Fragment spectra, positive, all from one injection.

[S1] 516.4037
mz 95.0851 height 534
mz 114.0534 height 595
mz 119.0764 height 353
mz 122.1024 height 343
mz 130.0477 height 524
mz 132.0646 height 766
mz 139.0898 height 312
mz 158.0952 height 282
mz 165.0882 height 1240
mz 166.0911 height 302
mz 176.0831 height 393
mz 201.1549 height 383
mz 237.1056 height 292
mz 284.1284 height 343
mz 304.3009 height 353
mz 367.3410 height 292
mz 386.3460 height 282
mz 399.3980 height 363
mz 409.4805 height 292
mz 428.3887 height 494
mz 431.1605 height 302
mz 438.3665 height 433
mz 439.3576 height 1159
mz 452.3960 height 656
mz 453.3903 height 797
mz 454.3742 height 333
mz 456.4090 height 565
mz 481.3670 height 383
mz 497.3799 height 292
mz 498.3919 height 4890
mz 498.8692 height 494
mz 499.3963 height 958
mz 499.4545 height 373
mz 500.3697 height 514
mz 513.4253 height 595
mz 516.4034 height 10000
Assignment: The ion is C32H54NO4+. A better scan would help confirm this. tR 478 s.

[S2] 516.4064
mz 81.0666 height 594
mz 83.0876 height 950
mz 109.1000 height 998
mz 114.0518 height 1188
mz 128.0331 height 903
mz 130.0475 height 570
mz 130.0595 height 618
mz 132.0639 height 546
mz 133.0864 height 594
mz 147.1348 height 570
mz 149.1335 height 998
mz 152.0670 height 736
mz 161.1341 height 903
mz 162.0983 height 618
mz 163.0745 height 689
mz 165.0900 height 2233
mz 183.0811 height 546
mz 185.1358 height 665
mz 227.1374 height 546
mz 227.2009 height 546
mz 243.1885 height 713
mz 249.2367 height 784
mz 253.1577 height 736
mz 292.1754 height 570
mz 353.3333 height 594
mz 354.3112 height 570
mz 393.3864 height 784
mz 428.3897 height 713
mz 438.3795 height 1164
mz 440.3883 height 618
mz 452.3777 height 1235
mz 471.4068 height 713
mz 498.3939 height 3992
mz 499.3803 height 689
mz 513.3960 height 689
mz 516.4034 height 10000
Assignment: Tentative composition C32H54NO4+. A better scan would help confirm this. tR 479 s.

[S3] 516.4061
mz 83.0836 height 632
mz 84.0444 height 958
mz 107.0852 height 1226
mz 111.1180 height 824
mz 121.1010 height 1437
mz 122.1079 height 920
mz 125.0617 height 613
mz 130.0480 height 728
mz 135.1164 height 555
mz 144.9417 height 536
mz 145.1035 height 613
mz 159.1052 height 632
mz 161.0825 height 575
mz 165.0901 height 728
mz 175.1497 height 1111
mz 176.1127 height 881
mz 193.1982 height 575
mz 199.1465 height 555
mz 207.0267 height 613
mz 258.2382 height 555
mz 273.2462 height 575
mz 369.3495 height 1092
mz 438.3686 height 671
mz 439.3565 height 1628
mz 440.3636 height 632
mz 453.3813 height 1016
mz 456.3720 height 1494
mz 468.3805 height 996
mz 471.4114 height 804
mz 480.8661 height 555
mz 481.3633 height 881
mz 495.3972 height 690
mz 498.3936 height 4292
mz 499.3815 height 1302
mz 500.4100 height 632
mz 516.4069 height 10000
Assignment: Losses from the precursor: H2O to 498.3936. Small ions: 135.1164 C10H15+, 121.1010 C9H13+, 107.0852 C8H11+, 84.0444 C4H6NO+. Possible markers: 84.0444 (glutamate or glutamine fragment). No formula scored well. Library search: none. tR 480 s.

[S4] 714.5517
mz 95.0860 height 449 ion C7H11+
mz 97.1022 height 438
mz 103.0547 height 404 ion C8H7+
mz 151.1452 height 482
mz 171.1936 height 404
mz 233.2283 height 685
mz 234.2217 height 573
mz 245.2276 height 629
mz 250.2526 height 1257 ion C17H32N+
mz 262.2526 height 10000 ion C18H32N+
mz 263.2540 height 2312
mz 264.2668 height 528 ion C18H34N+
mz 272.2668 height 729
mz 280.2572 height 1066
mz 283.2459 height 404
mz 414.3139 height 629
mz 442.3230 height 550
mz 504.4876 height 1268
mz 516.4739 height 3682 ion C34H62NO2+ (loss of C6H14O7)
mz 517.4726 height 1964 ion C38H61+ (loss of C2H15NO9)
mz 518.5007 height 1370
mz 534.4932 height 8037
mz 535.4914 height 2424
mz 536.4940 height 573
mz 696.5427 height 5869
mz 697.5460 height 4119 ion C40H75NO8+•
mz 698.5461 height 1201
Assignment: Tentatively the lipid HexCer 34:2;O3 (C40H75NO9, [M+H]+). tR 484 s.

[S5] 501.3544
mz 122.0947 height 276
mz 141.0644 height 187
mz 142.0823 height 243
mz 148.0457 height 220
mz 165.0914 height 452
mz 197.0764 height 231
mz 212.9931 height 187
mz 235.1250 height 187
mz 255.1285 height 243
mz 263.1268 height 276 ion C15H19O4+
mz 274.0876 height 231
mz 303.3008 height 187
mz 315.8712 height 187
mz 353.1241 height 210
mz 357.2770 height 220 ion C24H37O2+ (loss of C5H13NaO3)
mz 360.2767 height 474
mz 373.1427 height 254
mz 374.2409 height 287
mz 375.2247 height 276
mz 375.2881 height 4475 ion C24H39O3+ (loss of C5H11NaO2)
mz 376.2678 height 353
mz 376.2974 height 562
mz 398.3715 height 210
mz 419.3864 height 254
mz 441.3470 height 353
mz 461.3856 height 276
mz 469.2347 height 231
mz 473.3653 height 397
mz 483.1783 height 331
mz 498.3979 height 187
mz 498.4442 height 187
mz 498.4945 height 231
mz 499.4604 height 210
mz 501.3528 height 10000 ion C29H50NaO5+ precursor
Assignment: Tentative composition C29H50NaO5+. This ion alone may not settle the call. tR 487 s.

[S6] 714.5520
mz 85.0281 height 425 ion C4H5O2+
mz 93.0692 height 430 ion C7H9+
mz 94.0647 height 519 ion C6H8N+
mz 95.0843 height 456 ion C7H11+
mz 121.1018 height 435
mz 133.1022 height 467
mz 233.2280 height 446
mz 245.2272 height 577
mz 250.2559 height 1201
mz 262.2525 height 10000 ion C18H32N+
mz 263.2567 height 1080
mz 272.2592 height 839
mz 280.2603 height 1437
mz 504.4613 height 446 ion C29H62NO5+
mz 505.4789 height 535
mz 516.4781 height 3057
mz 517.4860 height 1531
mz 518.4901 height 477
mz 534.4874 height 4153 ion C34H64NO3+ (loss of C6H12O6)
mz 535.4886 height 1448
mz 696.5398 height 3687 ion C40H74NO8+ (loss of H2O)
mz 697.5382 height 1316
Assignment: Tentatively the lipid HexCer 34:2;O3 (C40H75NO9, [M+H]+). A better scan would help confirm this. tR 487 s.

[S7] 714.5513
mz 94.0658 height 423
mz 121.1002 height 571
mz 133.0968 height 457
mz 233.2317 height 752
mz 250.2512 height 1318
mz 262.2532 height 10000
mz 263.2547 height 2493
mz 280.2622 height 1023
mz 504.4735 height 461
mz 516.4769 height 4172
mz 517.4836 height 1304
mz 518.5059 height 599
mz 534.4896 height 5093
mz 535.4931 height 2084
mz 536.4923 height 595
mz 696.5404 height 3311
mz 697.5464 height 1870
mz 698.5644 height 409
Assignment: The ion is C40H76NO9+. tR 488 s.

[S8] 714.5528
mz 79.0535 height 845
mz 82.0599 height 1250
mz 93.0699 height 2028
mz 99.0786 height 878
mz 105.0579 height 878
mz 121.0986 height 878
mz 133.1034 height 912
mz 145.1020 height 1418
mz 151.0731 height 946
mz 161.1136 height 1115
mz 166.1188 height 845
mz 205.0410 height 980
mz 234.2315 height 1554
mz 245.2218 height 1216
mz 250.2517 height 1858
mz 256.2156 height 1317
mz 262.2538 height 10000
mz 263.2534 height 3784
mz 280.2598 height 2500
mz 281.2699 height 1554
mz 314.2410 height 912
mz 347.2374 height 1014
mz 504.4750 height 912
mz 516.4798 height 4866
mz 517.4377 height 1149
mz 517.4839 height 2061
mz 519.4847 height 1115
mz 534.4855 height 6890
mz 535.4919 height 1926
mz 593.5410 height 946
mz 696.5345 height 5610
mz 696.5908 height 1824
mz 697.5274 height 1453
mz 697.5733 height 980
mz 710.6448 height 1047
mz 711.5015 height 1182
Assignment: Tentative composition C40H76NO9+. tR 490 s.

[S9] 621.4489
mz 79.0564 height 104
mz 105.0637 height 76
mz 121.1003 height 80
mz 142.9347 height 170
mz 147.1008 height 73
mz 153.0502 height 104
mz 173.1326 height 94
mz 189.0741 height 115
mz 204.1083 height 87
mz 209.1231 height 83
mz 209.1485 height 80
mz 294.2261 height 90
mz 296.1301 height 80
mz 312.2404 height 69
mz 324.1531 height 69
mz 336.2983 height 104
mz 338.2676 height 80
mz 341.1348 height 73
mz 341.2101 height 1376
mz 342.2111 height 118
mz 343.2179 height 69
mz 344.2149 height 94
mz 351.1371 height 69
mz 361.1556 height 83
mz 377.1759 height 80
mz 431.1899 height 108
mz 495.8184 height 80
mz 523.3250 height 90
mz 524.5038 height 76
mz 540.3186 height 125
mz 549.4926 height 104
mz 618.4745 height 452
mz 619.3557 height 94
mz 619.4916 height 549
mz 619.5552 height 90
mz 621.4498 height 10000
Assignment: Small ions: 147.1008 C7H15O3+, 121.1003 C9H13+. No formula scored well. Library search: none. tR 493 s.

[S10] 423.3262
mz 81.0501 height 1179
mz 81.0699 height 3357 ion C6H9+
mz 82.0786 height 1571
mz 95.0855 height 4143 ion C7H11+
mz 109.1000 height 1143 ion C8H13+
mz 123.1172 height 964 ion C9H15+
mz 125.1344 height 1821
mz 135.1174 height 928
mz 137.0530 height 893
mz 137.0964 height 1428 ion C9H13O+
mz 137.1337 height 3679
mz 138.0977 height 893
mz 142.0685 height 857
mz 149.0938 height 1608
mz 149.1311 height 1750 ion C11H17+
mz 151.0283 height 893
mz 157.1091 height 928
mz 159.1149 height 1036
mz 161.0928 height 1000
mz 165.0911 height 10000 ion C10H13O2+
mz 170.1175 height 857
mz 183.0824 height 964
mz 191.1084 height 822
mz 202.0930 height 1000
mz 204.1106 height 1571
mz 204.1824 height 1036
mz 205.1140 height 1465
mz 205.1953 height 1071
mz 216.1131 height 822
mz 218.1228 height 1000
mz 225.1730 height 857
mz 231.1372 height 1536 ion C15H19O2+ (loss of C14H24)
mz 273.1961 height 1000
mz 295.1425 height 1143
mz 389.0895 height 928
mz 421.1862 height 1179
Assignment: Tentative composition C29H43O2+. tR 494 s.
Candidates, with the chance of each: Vatiquinone, CC(C)=CCCC(C)=CCCC(C)=CCCC(C)(O)CCC1=C(C)C(=O)C(C)=C(C)C1=O as [M+H-H2O]+ (30%); CC(C)=CCCC(C)=CC=CC(C)=CCCC1(C)CCc2c(C)c(O)c(C)c(C)c2O1 as [M+H]+ (12%); not listed (58%)

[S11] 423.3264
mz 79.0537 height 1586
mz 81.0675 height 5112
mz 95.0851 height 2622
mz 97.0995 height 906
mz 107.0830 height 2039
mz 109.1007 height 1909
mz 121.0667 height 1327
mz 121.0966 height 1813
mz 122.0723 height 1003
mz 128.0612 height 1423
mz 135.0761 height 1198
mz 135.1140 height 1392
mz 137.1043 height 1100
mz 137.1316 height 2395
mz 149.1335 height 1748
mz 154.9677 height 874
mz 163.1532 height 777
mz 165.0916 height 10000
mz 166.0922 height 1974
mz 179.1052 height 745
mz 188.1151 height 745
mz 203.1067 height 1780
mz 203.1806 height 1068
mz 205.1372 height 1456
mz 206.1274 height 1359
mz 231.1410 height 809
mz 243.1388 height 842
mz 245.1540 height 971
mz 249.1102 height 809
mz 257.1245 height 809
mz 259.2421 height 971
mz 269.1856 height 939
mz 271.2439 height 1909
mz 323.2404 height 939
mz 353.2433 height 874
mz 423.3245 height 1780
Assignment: Tentative composition C29H43O2+. tR 495 s.

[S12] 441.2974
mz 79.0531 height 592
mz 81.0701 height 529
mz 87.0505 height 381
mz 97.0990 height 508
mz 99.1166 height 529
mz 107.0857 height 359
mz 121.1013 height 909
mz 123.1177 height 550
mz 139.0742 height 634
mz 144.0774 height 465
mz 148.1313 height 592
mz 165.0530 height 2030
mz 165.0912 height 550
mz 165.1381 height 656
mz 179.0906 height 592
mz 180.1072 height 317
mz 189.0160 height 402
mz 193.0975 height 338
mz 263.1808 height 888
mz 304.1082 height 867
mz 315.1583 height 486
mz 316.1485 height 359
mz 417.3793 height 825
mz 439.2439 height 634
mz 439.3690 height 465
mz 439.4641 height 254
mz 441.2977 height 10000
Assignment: Tentative composition C26H42NaO4+. tR 500 s.

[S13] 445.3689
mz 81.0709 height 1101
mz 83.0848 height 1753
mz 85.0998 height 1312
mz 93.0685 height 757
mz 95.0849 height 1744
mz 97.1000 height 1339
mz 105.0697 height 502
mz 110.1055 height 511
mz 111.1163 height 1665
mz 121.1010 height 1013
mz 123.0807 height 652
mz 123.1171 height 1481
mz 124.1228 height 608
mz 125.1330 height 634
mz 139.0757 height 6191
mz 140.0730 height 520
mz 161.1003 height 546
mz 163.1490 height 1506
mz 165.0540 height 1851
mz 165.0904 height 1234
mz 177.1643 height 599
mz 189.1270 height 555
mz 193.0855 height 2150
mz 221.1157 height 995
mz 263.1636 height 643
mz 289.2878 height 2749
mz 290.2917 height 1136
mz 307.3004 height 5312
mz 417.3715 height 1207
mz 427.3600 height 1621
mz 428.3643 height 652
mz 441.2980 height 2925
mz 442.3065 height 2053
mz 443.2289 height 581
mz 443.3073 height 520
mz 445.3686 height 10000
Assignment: Losses from the precursor: CO to 417.3715. Small ions: 165.0904 C10H13O2+, 121.1010 C9H13+, 111.1163 C8H15+, 105.0697 C8H9+, 95.0849 C7H11+, 83.0848 C6H11+. No formula scored well. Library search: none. tR 500 s.

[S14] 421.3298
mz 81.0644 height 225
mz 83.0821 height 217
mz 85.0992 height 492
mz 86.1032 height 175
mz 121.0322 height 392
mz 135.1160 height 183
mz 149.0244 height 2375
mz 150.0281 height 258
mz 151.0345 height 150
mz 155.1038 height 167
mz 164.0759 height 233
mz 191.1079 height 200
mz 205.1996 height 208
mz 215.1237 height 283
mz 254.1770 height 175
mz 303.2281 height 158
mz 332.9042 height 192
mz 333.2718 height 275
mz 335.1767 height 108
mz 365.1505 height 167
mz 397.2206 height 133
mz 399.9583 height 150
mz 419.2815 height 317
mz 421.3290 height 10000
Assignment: Tentative composition C24H46NaO4+. This ion alone may not settle the call. tR 503 s.

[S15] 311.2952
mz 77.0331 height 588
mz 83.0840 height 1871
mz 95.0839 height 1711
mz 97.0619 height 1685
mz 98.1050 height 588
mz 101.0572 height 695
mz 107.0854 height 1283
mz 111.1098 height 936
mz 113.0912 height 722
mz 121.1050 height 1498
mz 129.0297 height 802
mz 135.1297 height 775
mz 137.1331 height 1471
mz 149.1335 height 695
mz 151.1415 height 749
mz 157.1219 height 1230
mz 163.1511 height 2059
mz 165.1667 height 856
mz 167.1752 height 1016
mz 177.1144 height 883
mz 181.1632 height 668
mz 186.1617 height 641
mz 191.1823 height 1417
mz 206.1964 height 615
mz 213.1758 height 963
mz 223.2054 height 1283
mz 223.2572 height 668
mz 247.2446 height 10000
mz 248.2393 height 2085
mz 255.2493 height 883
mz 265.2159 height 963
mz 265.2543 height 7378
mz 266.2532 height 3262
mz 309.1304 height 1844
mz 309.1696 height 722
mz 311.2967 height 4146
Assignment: Tentative composition C20H39O2+. Much of the strong signal is not assigned to this ion. tR 503 s.

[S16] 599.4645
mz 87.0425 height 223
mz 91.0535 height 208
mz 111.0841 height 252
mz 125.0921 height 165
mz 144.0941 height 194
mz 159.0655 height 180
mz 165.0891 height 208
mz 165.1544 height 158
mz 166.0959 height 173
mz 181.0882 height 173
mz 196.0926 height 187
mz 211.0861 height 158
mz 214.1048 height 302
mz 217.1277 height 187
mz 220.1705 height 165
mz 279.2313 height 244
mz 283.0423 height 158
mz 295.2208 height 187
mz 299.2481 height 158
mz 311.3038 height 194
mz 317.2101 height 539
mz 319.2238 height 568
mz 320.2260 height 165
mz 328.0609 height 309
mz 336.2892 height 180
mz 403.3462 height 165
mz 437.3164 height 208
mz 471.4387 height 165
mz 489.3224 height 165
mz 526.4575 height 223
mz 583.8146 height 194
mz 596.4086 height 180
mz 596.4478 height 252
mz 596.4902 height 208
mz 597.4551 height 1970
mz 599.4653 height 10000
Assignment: Small ions: 159.0655 C8H7N4+, 91.0535 C7H7+. No formula scored well. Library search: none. tR 505 s.

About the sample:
Source: Homo sapiens
Instrument: maXis
Run details: clinical group: healthy; extract: methanol-water (1:1); method: reverse phase C18, ESI positive, maXis II; material: feces
Title: twin study
